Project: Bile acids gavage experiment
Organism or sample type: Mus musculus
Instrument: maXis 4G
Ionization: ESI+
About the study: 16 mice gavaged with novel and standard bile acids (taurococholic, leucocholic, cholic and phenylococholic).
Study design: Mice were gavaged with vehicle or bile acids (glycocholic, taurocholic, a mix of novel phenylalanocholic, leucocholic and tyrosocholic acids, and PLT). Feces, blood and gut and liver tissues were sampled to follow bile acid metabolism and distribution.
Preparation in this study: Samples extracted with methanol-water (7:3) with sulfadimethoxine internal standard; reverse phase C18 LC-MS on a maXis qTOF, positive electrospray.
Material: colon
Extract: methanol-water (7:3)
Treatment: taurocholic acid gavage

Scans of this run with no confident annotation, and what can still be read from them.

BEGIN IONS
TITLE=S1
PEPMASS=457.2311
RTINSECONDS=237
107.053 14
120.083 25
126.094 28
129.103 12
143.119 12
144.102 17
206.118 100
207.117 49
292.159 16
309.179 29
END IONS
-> Low-mass fragments fit 143.119 C7H15N2O+, 129.103 C6H13N2O+.

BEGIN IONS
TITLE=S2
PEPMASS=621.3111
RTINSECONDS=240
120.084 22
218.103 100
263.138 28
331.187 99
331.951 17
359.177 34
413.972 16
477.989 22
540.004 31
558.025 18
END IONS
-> Ion C30H45N4O10+, likely [M+H]+ of C30H44N4O10; structure open.
Assigned peaks: 218.103: C9H16NO5+; 331.187: C15H27N2O6+; 359.177: C11H27N4O9+

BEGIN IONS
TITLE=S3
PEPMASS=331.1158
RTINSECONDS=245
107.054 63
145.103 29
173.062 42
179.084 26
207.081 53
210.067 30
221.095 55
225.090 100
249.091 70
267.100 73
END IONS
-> Ion formula probably C18H19O6+. Another ion of the same compound would help confirm this.
